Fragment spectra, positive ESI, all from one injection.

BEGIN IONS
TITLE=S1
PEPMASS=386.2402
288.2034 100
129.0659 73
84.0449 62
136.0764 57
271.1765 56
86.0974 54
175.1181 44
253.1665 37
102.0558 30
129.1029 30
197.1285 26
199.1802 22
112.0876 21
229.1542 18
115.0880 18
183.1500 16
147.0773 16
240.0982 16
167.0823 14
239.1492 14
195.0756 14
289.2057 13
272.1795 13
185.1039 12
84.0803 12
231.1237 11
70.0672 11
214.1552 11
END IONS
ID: Small ions: 136.0764 C8H10NO+, 129.1029 C6H13N2O+, 129.0659 C5H9N2O2+, 84.0803 C5H10N+, 84.0449 C4H6NO+. Commonly read as 136.0764 (tyrosine immonium), 84.0449 (glutamate or glutamine fragment), though other structures fit. Formula candidates: C17H32N5O5+ 0.15. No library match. It comes off at 238 s.

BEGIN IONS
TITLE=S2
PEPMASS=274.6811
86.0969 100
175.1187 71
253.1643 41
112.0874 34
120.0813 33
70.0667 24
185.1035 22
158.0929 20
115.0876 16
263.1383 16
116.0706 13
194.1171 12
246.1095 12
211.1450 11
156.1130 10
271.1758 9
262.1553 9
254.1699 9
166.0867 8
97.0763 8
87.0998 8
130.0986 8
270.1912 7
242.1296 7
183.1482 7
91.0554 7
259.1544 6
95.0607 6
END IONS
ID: No confident formula. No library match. It comes off at 229 s.

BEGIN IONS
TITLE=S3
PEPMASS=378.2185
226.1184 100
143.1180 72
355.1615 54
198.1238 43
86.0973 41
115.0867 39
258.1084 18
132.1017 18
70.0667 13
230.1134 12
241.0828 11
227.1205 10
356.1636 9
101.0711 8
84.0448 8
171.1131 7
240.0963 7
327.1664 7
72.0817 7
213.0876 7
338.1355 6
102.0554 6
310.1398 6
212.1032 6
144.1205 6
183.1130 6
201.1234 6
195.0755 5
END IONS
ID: Small ions: 171.1131 C8H15N2O2+, 143.1180 C7H15N2O+, 132.1017 C6H14NO2+, 115.0867 C5H11N2O+, 102.0554 C4H8NO2+, 101.0711 C4H9N2O+, 84.0448 C4H6NO+. No confident formula. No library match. It comes off at 240 s.

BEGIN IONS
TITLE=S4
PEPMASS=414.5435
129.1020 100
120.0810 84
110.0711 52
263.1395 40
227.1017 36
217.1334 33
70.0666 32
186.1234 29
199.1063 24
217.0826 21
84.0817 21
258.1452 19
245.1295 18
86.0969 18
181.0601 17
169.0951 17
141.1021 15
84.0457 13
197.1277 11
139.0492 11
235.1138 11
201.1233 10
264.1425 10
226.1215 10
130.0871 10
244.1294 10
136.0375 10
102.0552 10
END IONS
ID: Small ions: 141.1021 C7H13N2O+, 120.0810 C8H10N+, 110.0711 C5H8N3+, 102.0552 C4H8NO2+, 86.0969 C5H12N+. Commonly read as 120.0810 (phenylalanine immonium), 110.0711 (histidine immonium), 86.0969 (leucine or isoleucine immonium), though other structures fit. No confident formula. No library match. It comes off at 229 s.

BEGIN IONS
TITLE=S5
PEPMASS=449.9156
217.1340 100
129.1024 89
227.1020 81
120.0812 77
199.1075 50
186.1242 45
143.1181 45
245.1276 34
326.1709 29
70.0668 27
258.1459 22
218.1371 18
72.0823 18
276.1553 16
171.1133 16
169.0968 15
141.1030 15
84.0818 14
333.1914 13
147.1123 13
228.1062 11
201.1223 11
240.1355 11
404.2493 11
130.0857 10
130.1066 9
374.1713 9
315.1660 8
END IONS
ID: Small ions: 171.1133 C8H15N2O2+, 147.1123 C6H15N2O2+, 143.1181 C7H15N2O+, 141.1030 C7H13N2O+, 129.1024 C6H13N2O+, 120.0812 C8H10N+. Commonly read as 120.0812 (phenylalanine immonium), though other structures fit. No confident formula. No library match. It comes off at 237 s.

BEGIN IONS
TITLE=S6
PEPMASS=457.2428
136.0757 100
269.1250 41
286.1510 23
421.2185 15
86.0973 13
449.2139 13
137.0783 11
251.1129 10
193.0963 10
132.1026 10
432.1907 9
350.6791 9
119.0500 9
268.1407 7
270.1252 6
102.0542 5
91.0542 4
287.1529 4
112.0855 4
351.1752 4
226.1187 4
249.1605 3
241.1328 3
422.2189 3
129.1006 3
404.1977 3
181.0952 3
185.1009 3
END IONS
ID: Small ions: 136.0757 C8H10NO+, 132.1026 C6H14NO2+. Commonly read as 136.0757 (tyrosine immonium), though other structures fit. No confident formula. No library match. It comes off at 237 s.

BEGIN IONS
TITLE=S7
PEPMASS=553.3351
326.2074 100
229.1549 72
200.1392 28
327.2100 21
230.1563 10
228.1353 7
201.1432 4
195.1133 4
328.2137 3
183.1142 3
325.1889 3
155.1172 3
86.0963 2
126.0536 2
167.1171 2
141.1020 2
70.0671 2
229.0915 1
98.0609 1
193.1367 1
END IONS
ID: [M+H]+ of C26H44N6O7; a weak lead is CCC(C)C(NC(=O)C(N)CC(N)=O)C(=O)N1CCCC1C(=O)N1CCCC1C(=O)NC(CC(C)C)C(=O)O or something close to it. Estimated probability 0.53. It comes off at 235 s.
Peak assignments: 200.1392 = C9H18N3O2+; 228.1353 = C10H18N3O3+; 229.1549 = C11H21N2O3+; 326.2074 = C16H28N3O4+
Structure candidates for C26H44N6O7 [M+H]+, most likely first: 30% CCC(C)C(NC(=O)C(N)CC(N)=O)C(=O)N1CCCC1C(=O)N1CCCC1C(=O)NC(CC(C)C)C(=O)O; 10% CCC(C)C(NC(=O)C1CCCN1C(=O)C1CCCN1C(=O)C(NC(=O)C(N)CC(N)=O)C(C)CC)C(=O)O (in silico); 60% none of these

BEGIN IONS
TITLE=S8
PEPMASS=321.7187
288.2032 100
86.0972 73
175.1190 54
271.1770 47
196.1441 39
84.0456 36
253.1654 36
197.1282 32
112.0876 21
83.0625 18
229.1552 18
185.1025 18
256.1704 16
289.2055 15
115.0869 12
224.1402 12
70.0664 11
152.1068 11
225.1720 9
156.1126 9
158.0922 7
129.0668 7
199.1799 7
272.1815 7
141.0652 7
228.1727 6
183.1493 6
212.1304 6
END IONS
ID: Small ions: 115.0869 C5H11N2O+. No confident formula. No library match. It comes off at 234 s.

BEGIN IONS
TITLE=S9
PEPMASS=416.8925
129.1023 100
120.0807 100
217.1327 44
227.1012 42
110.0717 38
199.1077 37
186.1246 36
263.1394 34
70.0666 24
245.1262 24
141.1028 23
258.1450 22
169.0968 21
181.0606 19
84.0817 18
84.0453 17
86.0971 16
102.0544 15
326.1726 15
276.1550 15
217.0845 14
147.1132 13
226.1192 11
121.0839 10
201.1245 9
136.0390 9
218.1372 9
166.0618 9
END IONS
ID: Small ions: 147.1132 C6H15N2O2+, 141.1028 C7H13N2O+, 129.1023 C6H13N2O+, 120.0807 C8H10N+, 102.0544 C4H8NO2+, 86.0971 C5H12N+. Commonly read as 120.0807 (phenylalanine immonium), 86.0971 (leucine or isoleucine immonium), though other structures fit. No confident formula. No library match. It comes off at 229 s.

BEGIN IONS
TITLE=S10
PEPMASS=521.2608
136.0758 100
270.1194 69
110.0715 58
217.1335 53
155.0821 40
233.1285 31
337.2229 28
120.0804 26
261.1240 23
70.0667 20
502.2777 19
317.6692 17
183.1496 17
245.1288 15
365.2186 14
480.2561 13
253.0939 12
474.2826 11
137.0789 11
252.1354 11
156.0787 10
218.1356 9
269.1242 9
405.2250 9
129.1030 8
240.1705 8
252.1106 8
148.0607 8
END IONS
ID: Small ions: 155.0821 C7H11N2O2+, 148.0607 C5H10NO4+, 136.0758 C8H10NO+, 129.1030 C6H13N2O+, 120.0804 C8H10N+, 110.0715 C5H8N3+. Commonly read as 136.0758 (tyrosine immonium), 120.0804 (phenylalanine immonium), 110.0715 (histidine immonium), though other structures fit. No confident formula. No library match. It comes off at 230 s.

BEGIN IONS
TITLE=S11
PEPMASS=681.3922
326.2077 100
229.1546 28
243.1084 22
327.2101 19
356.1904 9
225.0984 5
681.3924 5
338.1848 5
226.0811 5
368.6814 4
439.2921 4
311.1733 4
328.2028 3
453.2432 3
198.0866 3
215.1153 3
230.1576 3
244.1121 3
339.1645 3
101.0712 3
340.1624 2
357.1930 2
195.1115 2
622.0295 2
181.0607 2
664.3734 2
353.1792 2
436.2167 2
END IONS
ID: [M+H]+ of C31H52N8O9; a weak lead is CCC(C)C(NC(=O)C(CC(N)=O)NC(=O)C(N)CCC(N)=O)C(=O)N1CCCC1C(=O)N1CCCC1C(=O)NC(CC(C)C)C(=O)O or something close to it. Likely class: Polypeptides. Estimated probability 0.51. It comes off at 231 s.
Peak assignments: 225.0984 = C9H13N4O3+; 229.1546 = C11H21N2O3+; 681.3924 = C31H53N8O9+ (precursor)
Structure candidates for C31H52N8O9 [M+H]+, most likely first: 15% CCC(C)C(NC(=O)C(CC(N)=O)NC(=O)C(N)CCC(N)=O)C(=O)N1CCCC1C(=O)N1CCCC1C(=O)NC(CC(C)C)C(=O)O; 85% none of these

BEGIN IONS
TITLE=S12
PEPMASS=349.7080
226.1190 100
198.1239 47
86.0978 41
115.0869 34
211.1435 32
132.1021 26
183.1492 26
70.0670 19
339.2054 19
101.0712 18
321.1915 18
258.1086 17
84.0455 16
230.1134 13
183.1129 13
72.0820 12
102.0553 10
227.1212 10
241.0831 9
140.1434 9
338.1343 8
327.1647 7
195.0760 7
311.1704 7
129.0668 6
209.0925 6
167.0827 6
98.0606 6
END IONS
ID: Small ions: 140.1434 C9H18N+, 132.1021 C6H14NO2+, 115.0869 C5H11N2O+, 102.0553 C4H8NO2+, 101.0712 C4H9N2O+, 98.0606 C5H8NO+. No confident formula. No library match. It comes off at 232 s.

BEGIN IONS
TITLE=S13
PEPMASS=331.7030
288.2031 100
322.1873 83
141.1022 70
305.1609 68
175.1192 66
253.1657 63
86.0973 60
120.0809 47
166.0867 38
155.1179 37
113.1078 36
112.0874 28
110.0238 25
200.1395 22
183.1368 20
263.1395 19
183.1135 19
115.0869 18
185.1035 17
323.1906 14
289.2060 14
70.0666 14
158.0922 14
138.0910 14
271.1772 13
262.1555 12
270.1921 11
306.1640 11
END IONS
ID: Small ions: 120.0809 C8H10N+, 115.0869 C5H11N2O+, 113.1078 C6H13N2+, 110.0238 C5H4NO2+. Commonly read as 120.0809 (phenylalanine immonium), though other structures fit. No confident formula. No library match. It comes off at 238 s.

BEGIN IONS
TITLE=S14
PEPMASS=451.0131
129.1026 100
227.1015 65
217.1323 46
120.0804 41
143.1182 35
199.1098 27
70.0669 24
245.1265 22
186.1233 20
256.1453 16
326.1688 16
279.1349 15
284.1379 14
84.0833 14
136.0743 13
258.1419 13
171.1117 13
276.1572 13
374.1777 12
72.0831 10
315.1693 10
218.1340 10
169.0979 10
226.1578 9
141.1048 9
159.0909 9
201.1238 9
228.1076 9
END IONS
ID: Small ions: 143.1182 C7H15N2O+, 129.1026 C6H13N2O+, 120.0804 C8H10N+. Commonly read as 120.0804 (phenylalanine immonium), though other structures fit. No confident formula. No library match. It comes off at 236 s.

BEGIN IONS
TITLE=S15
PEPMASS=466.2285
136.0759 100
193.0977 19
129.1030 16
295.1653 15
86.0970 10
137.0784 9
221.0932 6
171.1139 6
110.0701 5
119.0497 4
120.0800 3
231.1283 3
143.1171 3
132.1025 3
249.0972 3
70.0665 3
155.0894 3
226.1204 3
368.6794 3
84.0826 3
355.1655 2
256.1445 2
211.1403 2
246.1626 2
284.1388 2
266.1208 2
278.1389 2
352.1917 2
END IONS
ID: Small ions: 136.0759 C8H10NO+, 129.1030 C6H13N2O+, 86.0970 C5H12N+. Commonly read as 136.0759 (tyrosine immonium), though other structures fit. No confident formula. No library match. It comes off at 231 s.

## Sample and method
Source given for the study: food fermentation metagenome
Mass spectrometer: maXis
Food item: havarti cheese
Material: havarti cheese
Extract: ethanol
Method: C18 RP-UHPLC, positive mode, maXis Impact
Dataset: GFOP - Food - Plate6 chocolate tea egg
Accession: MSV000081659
